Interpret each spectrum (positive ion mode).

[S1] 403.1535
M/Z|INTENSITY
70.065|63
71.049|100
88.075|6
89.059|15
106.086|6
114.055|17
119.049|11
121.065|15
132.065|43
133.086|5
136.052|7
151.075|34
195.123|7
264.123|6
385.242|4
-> Fragments with one fitting formula: 132.065 C5H10NO3+, 121.065 C8H9O+, 114.055 C5H8NO2+, 106.086 C4H12NO2+, 89.059 C4H9O2+, 88.075 C4H10NO+, 71.049 C4H7O+, 70.065 C4H8N+. Possible markers: 89.059 (polyethylene glycol unit), 70.065 (proline immonium). Ranked ion formulas (unconfirmed): C20H24ClN4O3+ (score 0.35, explains 94%); C17H27N2O7S+ (score 0.14, explains 90%). Observed at 2.1 min.

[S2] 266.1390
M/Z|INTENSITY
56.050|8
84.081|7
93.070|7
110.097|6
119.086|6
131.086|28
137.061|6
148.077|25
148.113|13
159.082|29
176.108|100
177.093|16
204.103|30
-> Best ion formula, uncertain: C14H20NO4+. Another ion of the same compound would help confirm this. Observed at 2.1 min.

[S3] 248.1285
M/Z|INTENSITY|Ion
56.049|9|C3H6N+
67.054|5|C5H7+
72.044|8|C3H6NO+
86.060|8|C4H8NO+
91.054|16|C7H7+
105.070|5|C8H9+
119.085|4|C9H11+
129.070|5|C10H9+
131.085|100|C10H11+
137.059|5|C8H9O2+
141.071|5|C11H9+
144.057|9|
147.068|5|
148.076|16|C9H10NO+
148.112|7|C10H14N+
159.080|90|C11H11O+ (loss of C3H7NO2)
164.071|4|C9H10NO2+ (loss of C5H8O)
176.107|40|C11H14NO+ (loss of C3H4O2)
177.055|4|C10H9O3+ (loss of C4H9N)
177.091|26|C11H13O2+ (loss of C3H5NO)
179.107|6|C11H15O2+ (loss of C3H3NO)
204.102|8|C12H14NO2+ (loss of C2H4O)
-> Likely formula C14H17NO3 ([M+H]+, ion C14H18NO3+). Estimated probability 0.71. Observed at 2.1 min.

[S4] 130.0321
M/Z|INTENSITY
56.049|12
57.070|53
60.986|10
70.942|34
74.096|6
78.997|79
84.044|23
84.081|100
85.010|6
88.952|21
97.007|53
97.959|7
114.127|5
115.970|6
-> Fragments with one fitting formula: 84.044 C4H6NO+, 56.049 C3H6N+. Possible markers: 84.044 (glutamate or glutamine fragment). Observed at 2.6 min.

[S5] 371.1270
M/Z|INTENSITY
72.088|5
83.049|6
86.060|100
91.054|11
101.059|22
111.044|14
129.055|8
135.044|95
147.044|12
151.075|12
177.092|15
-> Ranked ion formulas (unconfirmed): C19H20ClN4O2+ (score 0.54, explains 90%); C16H23N2O6S+ (score 0.30, explains 88%). The first would be C19H19ClN4O2 as [M+H]+. Under C19H20ClN4O2+: fragment formulas: 177.092 C11H13O2+, 151.075 C9H11O2+, 147.044 C9H7O2+, 101.059 C5H9O2+, 91.054 C7H7+, 86.060 C4H8NO+, 83.049 C5H7O+. Observed at 2.7 min.

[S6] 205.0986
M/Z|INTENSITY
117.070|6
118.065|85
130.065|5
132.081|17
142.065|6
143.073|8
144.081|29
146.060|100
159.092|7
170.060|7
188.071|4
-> Fragments with one fitting formula: 159.092 C10H11N2+, 144.081 C10H10N+, 142.065 C10H8N+, 132.081 C9H10N+, 118.065 C8H8N+, 117.070 C9H9+. Observed at 2.9 min.

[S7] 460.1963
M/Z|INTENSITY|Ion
86.096|6|C5H12N+
237.091|8|C16H13O2+
265.085|78|C17H13O3+
282.088|14|C17H14O4+•
297.112|100|C18H17O4+
-> Best ion formula, uncertain: C24H30NO8+. Estimated probability 0.85. Observed at 2.9 min.

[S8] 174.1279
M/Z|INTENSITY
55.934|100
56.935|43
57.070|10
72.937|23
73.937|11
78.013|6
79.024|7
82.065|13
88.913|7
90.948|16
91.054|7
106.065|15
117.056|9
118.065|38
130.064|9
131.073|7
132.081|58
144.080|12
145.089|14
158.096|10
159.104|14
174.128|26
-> Likely formula C12H15N ([M+H]+, ion C12H16N+). Observed at 2.9 min.

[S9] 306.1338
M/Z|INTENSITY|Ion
70.065|10|C4H8N+
85.028|7|C4H5O2+
98.060|28|C5H8NO+
126.010|43|
144.021|18|
192.042|8|
205.049|4|C11H9O4+
220.037|82|C11H8O5+•
235.060|100|C12H11O5+ (loss of C4H9N)
-> Tentatively COc1c(C=CC(=O)N2CCCC2)cc2c(c1OC)OCO2 or a related isomer (C16H19NO5, [M+H]+). Estimated probability 0.50. Observed at 3.1 min.
Chance of each structure for C16H19NO5 [M+H]+: COc1c(C=CC(=O)N2CCCC2)cc2c(c1OC)OCO2: 22%; COc1cc(C=CC(=O)N2CCCC2)c(OC)c2c1OCO2: 22%; not listed: 56%

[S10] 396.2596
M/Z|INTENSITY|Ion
69.033|17|C4H5O+
72.965|6|
81.034|9|C5H5O+
81.070|7|C6H9+
85.028|42|C4H5O2+
87.007|17|C3H3O3+
88.076|12|
97.028|14|C5H5O2+
99.044|6|C5H7O2+
103.058|6|
105.018|10|C3H5O4+
107.086|8|C8H11+
109.028|11|C6H5O2+
127.039|24|C6H7O3+
135.117|18|C10H15+
147.044|74|C9H7O2+
153.127|38|C10H17O+
159.029|12|C6H7O5+
234.113|100|
239.243|5|
371.062|6|
-> Likely formula C18H34O8 ([M+NH4]+, ion C18H38NO8+). This scan alone may not settle the call. Estimated probability 0.73. Observed at 3.3 min.

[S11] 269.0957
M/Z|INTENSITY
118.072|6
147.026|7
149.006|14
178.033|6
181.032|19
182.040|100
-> Ranked ion formulas (unconfirmed): C12H17N2O3S+ (score 0.30, explains 49%). Observed at 3.3 min.

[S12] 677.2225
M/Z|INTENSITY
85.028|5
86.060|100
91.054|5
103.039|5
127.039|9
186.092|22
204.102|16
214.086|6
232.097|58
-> Fragments with one fitting formula: 127.039 C6H7O3+, 103.039 C4H7O3+, 91.054 C7H7+, 86.060 C4H8NO+, 85.028 C4H5O2+. Observed at 3.6 min.

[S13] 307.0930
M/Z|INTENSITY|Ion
69.033|17|C4H5O+
81.033|8|C5H5O+
85.028|34|C4H5O2+
97.029|8|C5H5O2+
99.044|25|C5H7O2+
103.039|19|C4H7O3+
109.028|9|C6H5O2+
127.039|15|C6H7O3+
130.065|84|C9H8N+
132.044|17|C8H6NO+
145.028|8|C9H5O2+
146.060|10|C9H8NO+
157.076|100|C10H9N2+
158.060|100|C10H8NO+
165.886|6|
175.087|67|C10H11N2O+
177.055|31|C10H9O3+
201.065|8|C11H9N2O2+
220.037|7|
221.040|14|
235.062|7|
236.064|21|
-> Likely formula C14H14N2O6 ([M+H]+, ion C14H15N2O6+). Estimated probability 0.74. Observed at 3.7 min.

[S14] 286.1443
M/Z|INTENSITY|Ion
107.050|100|C7H7O+
137.061|8|
143.050|10|
145.066|7|
175.077|14|
209.098|6|
237.093|5|
-> The ion is C17H20NO3+. This scan alone may not settle the call. Estimated probability 0.95. Observed at 3.7 min.

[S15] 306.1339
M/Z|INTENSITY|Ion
70.065|9|C4H8N+
72.081|8|C4H10N+
98.060|30|C5H8NO+
192.042|10|
205.050|5|C11H9O4+
220.037|90|C11H8O5+•
235.061|100|C12H11O5+ (loss of C4H9N)
-> Tentatively COc1c(C=CC(=O)N2CCCC2)cc2c(c1OC)OCO2 or a related isomer (C16H19NO5, [M+H]+). Estimated probability 0.51. Observed at 3.8 min.
Chance of each structure for C16H19NO5 [M+H]+: COc1c(C=CC(=O)N2CCCC2)cc2c(c1OC)OCO2: 23%; COc1cc(C=CC(=O)N2CCCC2)c(OC)c2c1OCO2: 23%; not listed: 54%

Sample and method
Organism or sample type: Piper
Mass spectrometer: Orbitrap ID-X
Preparation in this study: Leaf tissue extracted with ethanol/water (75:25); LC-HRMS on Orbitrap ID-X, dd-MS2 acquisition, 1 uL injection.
Sample metadata: method: LC-HRMS Orbitrap ID-X, dd-MS2, 1 uL injection; extract: ethanol/water 75:25; material: leaf
Title: Piper Plants LC-HRMS Screening
Keywords: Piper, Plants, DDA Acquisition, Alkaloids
